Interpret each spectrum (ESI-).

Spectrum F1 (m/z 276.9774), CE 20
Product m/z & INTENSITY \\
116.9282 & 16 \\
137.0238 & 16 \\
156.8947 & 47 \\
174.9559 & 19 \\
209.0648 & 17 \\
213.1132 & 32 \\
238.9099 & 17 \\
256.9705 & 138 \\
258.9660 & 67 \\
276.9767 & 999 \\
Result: Likely inorganic or metal-containing ion. Estimated probability 0.80.

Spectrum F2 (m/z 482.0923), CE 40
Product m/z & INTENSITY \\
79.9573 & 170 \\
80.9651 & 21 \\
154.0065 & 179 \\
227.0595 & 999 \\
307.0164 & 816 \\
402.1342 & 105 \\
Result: Losses from the precursor: SO3 to 402.1342. Candidate ion formulas, none certain: C24H20NO8S- (score 0.32, explains 100%).

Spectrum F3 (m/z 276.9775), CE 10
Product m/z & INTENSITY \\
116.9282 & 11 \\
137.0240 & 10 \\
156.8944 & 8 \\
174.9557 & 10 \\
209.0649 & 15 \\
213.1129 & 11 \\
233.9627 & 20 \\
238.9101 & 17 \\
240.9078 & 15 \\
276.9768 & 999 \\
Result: Likely inorganic or metal-containing ion. This scan alone may not settle the call. Estimated probability 0.78.

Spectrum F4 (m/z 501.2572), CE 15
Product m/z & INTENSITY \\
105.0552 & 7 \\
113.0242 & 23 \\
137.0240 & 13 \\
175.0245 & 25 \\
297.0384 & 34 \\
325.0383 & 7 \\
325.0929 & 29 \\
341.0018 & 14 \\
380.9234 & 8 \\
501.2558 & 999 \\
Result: Small ions: 113.0242 C5H5O3-, 105.0552 C4H9O3-.

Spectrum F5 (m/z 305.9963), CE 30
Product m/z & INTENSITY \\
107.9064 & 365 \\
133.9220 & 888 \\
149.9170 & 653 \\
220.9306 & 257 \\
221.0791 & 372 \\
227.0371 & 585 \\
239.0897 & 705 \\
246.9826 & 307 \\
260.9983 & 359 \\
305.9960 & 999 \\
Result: Likely iron adduct ion: FeC10H15O5Cl-. Estimated probability 0.58.

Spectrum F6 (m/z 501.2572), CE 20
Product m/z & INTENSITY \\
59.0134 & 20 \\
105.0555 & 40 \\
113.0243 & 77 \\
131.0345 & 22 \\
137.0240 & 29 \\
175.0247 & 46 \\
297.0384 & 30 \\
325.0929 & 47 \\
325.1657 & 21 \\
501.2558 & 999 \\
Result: Small ions: 113.0243 C5H5O3-, 105.0555 C4H9O3-, 59.0134 C2H3O2-. Candidate ion formulas, none certain: C22H37N4O9- (score 0.13, explains 80%).

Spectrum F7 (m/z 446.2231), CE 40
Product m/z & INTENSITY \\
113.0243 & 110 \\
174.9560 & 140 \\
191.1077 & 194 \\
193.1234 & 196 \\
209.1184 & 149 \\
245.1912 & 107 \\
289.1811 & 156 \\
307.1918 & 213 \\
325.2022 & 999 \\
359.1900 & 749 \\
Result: Candidate ion formulas, none certain: C21H36NO7S- (score 0.54, explains 92%). If right, neutral C21H37NO7S, [M-H]-. Assuming C21H36NO7S-: fragments: 359.1900 C18H31O5S-, 325.2022 C18H29O5-, 307.1918 C18H27O4-, 289.1811 C18H25O3-, 245.1912 C17H25O-, 209.1184 C12H17O3-, 193.1234 C12H17O2-, 191.1077 C12H15O2-, 113.0243 C5H5O3-.

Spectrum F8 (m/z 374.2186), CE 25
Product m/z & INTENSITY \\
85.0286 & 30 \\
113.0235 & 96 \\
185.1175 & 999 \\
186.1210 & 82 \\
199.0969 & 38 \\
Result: Candidate ion formulas, none certain: C18H32NO7- (score 0.85, explains 82%). Assuming C18H32NO7-: fragment formulas: 185.1175 C10H17O3-, 113.0235 C5H5O3-.

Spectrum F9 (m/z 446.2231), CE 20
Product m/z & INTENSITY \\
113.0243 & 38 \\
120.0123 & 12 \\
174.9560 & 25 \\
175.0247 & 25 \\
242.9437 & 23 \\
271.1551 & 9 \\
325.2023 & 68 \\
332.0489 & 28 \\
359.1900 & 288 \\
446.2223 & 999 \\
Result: Small ions: 113.0243 C5H5O3-. Candidate ion formulas, none certain: C21H36NO7S- (score 0.32, explains 74%).

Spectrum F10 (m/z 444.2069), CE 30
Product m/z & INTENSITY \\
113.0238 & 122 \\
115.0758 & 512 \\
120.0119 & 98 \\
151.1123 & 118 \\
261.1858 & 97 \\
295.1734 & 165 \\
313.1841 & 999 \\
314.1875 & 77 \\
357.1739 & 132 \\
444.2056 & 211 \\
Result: Candidate ion formulas, none certain: C21H34NO7S- (score 0.80, explains 100%). If right, neutral C21H35NO7S, [M-H]-. Assuming C21H34NO7S-: peaks explained: 357.1739 C18H29O5S-, 313.1841 C17H29O3S-, 295.1734 C17H27O2S-, 261.1858 C17H25O2-, 151.1123 C10H15O-, 120.0119 C3H6NO2S-, 115.0758 C6H11O2-, 113.0238 C5H5O3-.

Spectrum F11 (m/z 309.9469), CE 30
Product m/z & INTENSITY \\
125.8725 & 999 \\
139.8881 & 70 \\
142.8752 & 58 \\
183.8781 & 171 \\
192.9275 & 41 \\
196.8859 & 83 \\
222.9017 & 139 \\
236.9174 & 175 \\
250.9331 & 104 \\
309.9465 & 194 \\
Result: Likely inorganic or metal-containing ion. Estimated probability 0.80.

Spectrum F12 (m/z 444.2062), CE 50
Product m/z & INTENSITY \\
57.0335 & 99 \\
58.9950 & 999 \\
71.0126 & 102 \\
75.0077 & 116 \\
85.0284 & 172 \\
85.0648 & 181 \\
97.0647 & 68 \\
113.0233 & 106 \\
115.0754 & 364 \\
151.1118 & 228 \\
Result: Small ions: 75.0077 C2H3O3-, 71.0126 C3H3O2-, 57.0335 C3H5O-.

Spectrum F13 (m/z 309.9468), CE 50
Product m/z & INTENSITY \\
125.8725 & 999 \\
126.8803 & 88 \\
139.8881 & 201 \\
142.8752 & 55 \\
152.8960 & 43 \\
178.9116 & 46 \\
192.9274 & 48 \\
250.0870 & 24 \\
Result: Likely inorganic or metal-containing ion. This scan alone may not settle the call. Estimated probability 0.78.

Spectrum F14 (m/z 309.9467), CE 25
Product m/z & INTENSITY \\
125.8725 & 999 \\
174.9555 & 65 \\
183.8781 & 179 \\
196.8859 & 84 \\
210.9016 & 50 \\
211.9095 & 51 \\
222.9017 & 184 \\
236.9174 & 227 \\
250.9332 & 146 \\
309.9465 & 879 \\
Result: Likely inorganic or metal-containing ion. Estimated probability 0.80.

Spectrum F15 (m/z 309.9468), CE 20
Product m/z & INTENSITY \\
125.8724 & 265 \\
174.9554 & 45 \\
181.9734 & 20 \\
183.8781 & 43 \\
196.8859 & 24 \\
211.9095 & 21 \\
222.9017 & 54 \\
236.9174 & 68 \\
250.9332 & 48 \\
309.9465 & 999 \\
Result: Likely inorganic or metal-containing ion. Estimated probability 0.80.

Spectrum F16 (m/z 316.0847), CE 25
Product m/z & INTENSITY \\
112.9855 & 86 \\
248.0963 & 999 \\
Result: Candidate ion formulas, none certain: C13H18NO6S- (score 0.11, explains 78%).

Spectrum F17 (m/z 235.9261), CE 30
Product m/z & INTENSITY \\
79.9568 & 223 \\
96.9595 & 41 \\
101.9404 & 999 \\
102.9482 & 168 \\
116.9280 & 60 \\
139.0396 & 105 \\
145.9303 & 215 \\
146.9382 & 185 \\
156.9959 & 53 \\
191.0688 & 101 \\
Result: Likely inorganic or metal-containing ion. Estimated probability 0.80.

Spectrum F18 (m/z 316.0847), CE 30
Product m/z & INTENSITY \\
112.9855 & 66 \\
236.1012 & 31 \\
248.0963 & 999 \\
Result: Candidate ion formulas, none certain: C13H18NO6S- (score 0.09, explains 72%).

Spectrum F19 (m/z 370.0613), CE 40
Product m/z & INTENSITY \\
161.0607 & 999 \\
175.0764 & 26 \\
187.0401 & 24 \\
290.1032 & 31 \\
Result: Candidate ion formulas, none certain: C15H16NO8S- (score 0.82, explains 88%). If right, neutral C15H17NO8S, [M-H]-.

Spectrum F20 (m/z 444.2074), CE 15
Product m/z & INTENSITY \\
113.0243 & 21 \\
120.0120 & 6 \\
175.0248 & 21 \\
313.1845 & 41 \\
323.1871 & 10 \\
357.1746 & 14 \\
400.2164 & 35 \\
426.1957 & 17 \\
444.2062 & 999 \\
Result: Losses from the precursor: H2O to 426.1957, CO2 to 400.2164. Candidate ion formulas, none certain: C21H34NO7S- (score 0.82, explains 100%). If right, neutral C21H35NO7S, [M-H]-. Assuming C21H34NO7S-: peaks explained: 426.1957 C21H32NO6S-, 400.2164 C20H34NO5S-, 357.1746 C18H29O5S-, 323.1871 C18H27O5-, 313.1845 C17H29O3S-, 175.0248 C6H7O6-, 120.0120 C3H6NO2S-, 113.0243 C5H5O3-.

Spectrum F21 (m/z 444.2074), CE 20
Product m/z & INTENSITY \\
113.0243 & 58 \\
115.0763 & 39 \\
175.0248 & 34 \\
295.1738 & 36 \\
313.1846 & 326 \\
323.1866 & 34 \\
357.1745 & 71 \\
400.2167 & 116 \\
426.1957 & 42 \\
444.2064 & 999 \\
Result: Losses from the precursor: H2O to 426.1957, CO2 to 400.2167. Candidate ion formulas, none certain: C21H34NO7S- (score 0.81, explains 100%). If right, neutral C21H35NO7S, [M-H]-. Assuming C21H34NO7S-: fragments: 426.1957 C21H32NO6S-, 400.2167 C20H34NO5S-, 357.1745 C18H29O5S-, 323.1866 C18H27O5-, 313.1846 C17H29O3S-, 295.1738 C17H27O2S-, 175.0248 C6H7O6-, 115.0763 C6H11O2-, 113.0243 C5H5O3-.

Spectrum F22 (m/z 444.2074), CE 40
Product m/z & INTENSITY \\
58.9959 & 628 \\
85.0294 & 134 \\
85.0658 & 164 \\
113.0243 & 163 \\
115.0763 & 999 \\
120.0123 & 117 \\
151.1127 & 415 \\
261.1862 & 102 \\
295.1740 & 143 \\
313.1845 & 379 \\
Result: Candidate ion formulas, none certain: C21H34NO7S- (score 0.57, explains 100%). If right, neutral C21H35NO7S, [M-H]-. Assuming C21H34NO7S-: peaks explained: 313.1845 C17H29O3S-, 261.1862 C17H25O2-, 151.1127 C10H15O-, 120.0123 C3H6NO2S-, 115.0763 C6H11O2-, 113.0243 C5H5O3-, 85.0658 C5H9O-, 85.0294 C4H5O2-, 58.9959 C2H3S-.

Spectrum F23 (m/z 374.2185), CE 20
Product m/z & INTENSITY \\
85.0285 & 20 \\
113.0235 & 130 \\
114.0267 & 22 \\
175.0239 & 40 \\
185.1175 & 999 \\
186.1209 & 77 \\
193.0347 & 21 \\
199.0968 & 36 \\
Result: Candidate ion formulas, none certain: C18H32NO7- (score 0.84, explains 80%). Assuming C18H32NO7-: fragment formulas: 185.1175 C10H17O3-, 175.0239 C6H7O6-, 113.0235 C5H5O3-.

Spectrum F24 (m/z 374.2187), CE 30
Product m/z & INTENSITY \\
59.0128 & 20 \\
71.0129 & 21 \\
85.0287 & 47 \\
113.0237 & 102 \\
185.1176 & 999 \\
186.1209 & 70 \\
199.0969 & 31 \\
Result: Candidate ion formulas, none certain: C18H32NO7- (score 0.86, explains 85%). Assuming C18H32NO7-: assigned ions: 185.1176 C10H17O3-, 113.0237 C5H5O3-, 85.0287 C4H5O2-.

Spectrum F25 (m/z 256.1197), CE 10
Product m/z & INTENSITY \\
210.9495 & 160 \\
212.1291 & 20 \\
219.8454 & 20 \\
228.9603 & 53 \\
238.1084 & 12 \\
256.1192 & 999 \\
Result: Ion formula C12H18NO5-; adduct and structure open. This scan alone may not settle the call.

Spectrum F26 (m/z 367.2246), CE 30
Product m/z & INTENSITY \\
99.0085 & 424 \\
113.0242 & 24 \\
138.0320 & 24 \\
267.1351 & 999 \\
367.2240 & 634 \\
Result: Ion formula probably C19H31N2O5-. This scan alone may not settle the call. Estimated probability 0.90.
Peaks: 99.0085 C4H3O3-; 267.1351 C13H19N2O4-; 367.2240 C19H31N2O5- precursor

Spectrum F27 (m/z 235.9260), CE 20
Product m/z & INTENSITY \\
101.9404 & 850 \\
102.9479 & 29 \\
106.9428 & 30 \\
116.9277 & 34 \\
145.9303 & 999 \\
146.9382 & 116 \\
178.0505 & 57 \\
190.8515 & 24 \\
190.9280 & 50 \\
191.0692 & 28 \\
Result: Likely inorganic or metal-containing ion. Estimated probability 0.80.

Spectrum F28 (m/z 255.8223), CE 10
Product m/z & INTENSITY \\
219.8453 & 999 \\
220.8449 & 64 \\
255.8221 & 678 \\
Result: Likely inorganic or metal-containing ion. This scan alone may not settle the call. Estimated probability 0.78.

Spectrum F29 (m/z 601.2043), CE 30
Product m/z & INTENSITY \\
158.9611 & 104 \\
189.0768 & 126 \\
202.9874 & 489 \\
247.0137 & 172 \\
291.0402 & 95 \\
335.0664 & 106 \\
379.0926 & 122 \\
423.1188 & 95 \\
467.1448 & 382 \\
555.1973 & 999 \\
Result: Losses from the precursor: CH2O2 to 555.1973. Candidate ion formulas, none certain: C20H43O16P2- (score 0.09, explains 100%).

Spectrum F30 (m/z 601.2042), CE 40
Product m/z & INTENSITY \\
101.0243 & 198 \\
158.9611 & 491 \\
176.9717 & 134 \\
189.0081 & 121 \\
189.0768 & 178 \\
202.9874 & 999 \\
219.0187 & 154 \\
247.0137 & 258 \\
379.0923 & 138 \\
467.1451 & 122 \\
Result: Small ions: 101.0243 C4H5O3-. Candidate ion formulas, none certain: C20H43O16P2- (score 0.09, explains 100%).

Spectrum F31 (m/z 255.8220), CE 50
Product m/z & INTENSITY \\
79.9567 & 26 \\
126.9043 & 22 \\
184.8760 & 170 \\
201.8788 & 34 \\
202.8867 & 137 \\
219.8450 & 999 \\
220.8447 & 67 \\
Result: Likely inorganic or metal-containing ion. Estimated probability 0.80.

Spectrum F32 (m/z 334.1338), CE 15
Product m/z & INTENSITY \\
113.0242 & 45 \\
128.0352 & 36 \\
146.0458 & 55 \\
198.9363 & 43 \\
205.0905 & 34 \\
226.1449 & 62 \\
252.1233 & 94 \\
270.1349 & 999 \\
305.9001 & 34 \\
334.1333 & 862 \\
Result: Ion C14H24NO6S-, likely [M-H]- of C14H25NO6S; structure open. Estimated probability 0.88.
Peaks: 113.0242 C5H5O3-; 146.0458 C5H8NO4-; 226.1449 C12H20NO3-; 252.1233 C13H18NO4- (loss of CH6O2S); 270.1349 C13H20NO5- (loss of CH4OS); 334.1333 C14H24NO6S- precursor

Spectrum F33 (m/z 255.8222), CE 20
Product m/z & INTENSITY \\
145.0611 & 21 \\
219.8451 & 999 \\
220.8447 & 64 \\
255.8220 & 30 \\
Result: Likely inorganic or metal-containing ion. This scan alone may not settle the call. Estimated probability 0.78.

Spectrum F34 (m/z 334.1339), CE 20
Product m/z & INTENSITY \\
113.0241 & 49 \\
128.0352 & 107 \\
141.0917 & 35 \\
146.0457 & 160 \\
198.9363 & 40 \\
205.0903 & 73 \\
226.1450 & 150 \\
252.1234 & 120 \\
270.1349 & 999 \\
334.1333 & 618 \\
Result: Ion C14H24NO6S-, likely [M-H]- of C14H25NO6S; structure open. Estimated probability 0.90.
Peaks: 113.0241 C5H5O3-; 128.0352 C5H6NO3-; 146.0457 C5H8NO4-; 205.0903 C9H17O3S-; 226.1450 C12H20NO3-; 252.1234 C13H18NO4- (loss of CH6O2S); 270.1349 C13H20NO5- (loss of CH4OS); 334.1333 C14H24NO6S- precursor

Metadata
Source given for the study: Homo sapiens
Project: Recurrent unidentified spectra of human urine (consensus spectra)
